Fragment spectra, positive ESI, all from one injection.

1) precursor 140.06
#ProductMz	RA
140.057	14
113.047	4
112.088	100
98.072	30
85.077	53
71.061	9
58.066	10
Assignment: Formula: undetermined. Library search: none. Observed at 134 s.

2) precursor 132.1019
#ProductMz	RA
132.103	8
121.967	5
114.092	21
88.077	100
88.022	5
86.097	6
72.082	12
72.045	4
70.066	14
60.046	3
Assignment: Fragments with one fitting formula: 114.092 C6H12NO+. Formula: undetermined. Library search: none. Observed at 140 s.

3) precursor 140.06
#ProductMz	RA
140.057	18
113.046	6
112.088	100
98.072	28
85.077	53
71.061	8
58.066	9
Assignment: Formula: undetermined. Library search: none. Observed at 199 s.

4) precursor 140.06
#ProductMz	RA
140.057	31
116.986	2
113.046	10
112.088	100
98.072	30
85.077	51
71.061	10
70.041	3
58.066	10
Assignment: Formula: undetermined. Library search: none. Observed at 345 s.

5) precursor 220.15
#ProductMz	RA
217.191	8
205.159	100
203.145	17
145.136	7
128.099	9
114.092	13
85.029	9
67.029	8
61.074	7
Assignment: Formula: undetermined. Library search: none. Observed at 366 s.

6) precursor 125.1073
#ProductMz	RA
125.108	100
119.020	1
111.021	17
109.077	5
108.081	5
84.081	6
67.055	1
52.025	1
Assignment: Fragments with one fitting formula: 109.077 C6H9N2+, 108.081 C7H10N+, 84.081 C5H10N+. Formula: undetermined. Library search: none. Observed at 404 s.

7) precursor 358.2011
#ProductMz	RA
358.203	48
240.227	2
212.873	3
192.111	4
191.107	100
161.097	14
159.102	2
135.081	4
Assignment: Formula: undetermined. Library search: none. Observed at 410 s.

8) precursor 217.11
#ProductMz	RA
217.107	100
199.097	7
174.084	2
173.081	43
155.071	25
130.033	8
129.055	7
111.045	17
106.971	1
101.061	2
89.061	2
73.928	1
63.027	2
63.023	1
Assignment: Formula: undetermined. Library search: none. Observed at 489 s.

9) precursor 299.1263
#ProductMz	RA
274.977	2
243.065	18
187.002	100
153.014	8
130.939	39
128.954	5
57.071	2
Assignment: Formula: undetermined. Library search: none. Observed at 755 s.

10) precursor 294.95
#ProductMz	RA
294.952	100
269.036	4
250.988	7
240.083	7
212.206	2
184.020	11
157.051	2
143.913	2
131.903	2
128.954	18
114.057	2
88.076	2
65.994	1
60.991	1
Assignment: Fragments with one fitting formula: 88.076 C4H10NO+. Formula: undetermined. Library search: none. Observed at 928 s.

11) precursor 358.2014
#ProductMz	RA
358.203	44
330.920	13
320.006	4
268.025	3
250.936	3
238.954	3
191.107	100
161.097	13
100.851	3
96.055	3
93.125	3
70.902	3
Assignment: Formula: undetermined. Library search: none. Observed at 1089 s.

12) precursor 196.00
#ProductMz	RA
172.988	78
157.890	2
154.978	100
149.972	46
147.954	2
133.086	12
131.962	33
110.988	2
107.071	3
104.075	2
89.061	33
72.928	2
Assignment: Likely inorganic or metal-containing ion. Confidence 0.80. Observed at 1197 s.

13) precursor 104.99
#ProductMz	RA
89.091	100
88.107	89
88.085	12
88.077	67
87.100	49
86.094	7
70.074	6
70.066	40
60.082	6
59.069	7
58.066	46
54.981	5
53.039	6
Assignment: Formula: undetermined. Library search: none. Observed at 1252 s.

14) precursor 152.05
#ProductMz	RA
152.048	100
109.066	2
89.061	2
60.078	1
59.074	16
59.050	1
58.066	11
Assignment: Fragments with one fitting formula: 89.061 C4H9O2+. Formula: undetermined. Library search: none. Observed at 1666 s.

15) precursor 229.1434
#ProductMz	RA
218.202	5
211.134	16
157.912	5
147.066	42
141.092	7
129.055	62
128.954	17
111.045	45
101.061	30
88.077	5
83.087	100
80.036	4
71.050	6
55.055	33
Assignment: Fragments with one fitting formula: 147.066 C6H11O4+, 141.092 C8H13O2+, 129.055 C6H9O3+, 111.045 C6H7O2+, 101.061 C5H9O2+. Formula: undetermined. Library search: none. Observed at 1974 s.

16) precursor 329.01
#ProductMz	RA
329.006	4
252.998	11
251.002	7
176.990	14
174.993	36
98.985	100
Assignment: Formula: undetermined. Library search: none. Observed at 2143 s.

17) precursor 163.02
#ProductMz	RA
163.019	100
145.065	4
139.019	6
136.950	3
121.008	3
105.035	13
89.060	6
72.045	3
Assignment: Formula: undetermined. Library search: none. Observed at 2185 s.

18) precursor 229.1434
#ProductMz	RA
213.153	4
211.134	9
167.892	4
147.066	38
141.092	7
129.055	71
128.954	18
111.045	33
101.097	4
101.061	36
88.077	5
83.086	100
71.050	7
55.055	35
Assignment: Fragments with one fitting formula: 147.066 C6H11O4+, 129.055 C6H9O3+, 111.045 C6H7O2+, 101.061 C5H9O2+. Formula: undetermined. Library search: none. Observed at 2185 s.

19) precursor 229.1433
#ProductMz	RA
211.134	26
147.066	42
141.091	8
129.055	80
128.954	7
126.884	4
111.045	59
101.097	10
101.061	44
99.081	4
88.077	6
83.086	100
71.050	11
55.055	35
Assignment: Fragments with one fitting formula: 141.091 C8H13O2+, 129.055 C6H9O3+, 111.045 C6H7O2+, 101.097 C6H13O+, 101.061 C5H9O2+. Formula: undetermined. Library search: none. Observed at 2275 s.

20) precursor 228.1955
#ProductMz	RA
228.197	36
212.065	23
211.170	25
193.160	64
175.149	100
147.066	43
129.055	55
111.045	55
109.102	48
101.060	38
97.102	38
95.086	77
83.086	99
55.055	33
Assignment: Fragments with one fitting formula: 109.102 C8H13+, 101.060 C5H9O2+, 97.102 C7H13+, 95.086 C7H11+. Formula: undetermined. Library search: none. Observed at 2449 s.

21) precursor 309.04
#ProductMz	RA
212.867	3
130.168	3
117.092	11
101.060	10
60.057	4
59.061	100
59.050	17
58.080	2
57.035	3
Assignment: Fragments with one fitting formula: 101.060 C5H9O2+. Formula: undetermined. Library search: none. Observed at 2554 s.

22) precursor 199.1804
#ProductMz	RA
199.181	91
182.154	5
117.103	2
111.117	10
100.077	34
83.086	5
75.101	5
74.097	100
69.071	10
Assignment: Fragments with one fitting formula: 111.117 C8H15+, 100.077 C5H10NO+. Formula: undetermined. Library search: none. Observed at 2560 s.

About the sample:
Instrument: Q Exactive
Preparation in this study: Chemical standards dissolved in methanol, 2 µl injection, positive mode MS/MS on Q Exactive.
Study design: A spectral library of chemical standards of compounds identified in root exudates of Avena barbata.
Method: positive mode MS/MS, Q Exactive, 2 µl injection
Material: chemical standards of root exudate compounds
Run type: standard
Extract: methanol
Study: Library of exudate compounds
Keywords: Exudates, compounds, LCMS
Repository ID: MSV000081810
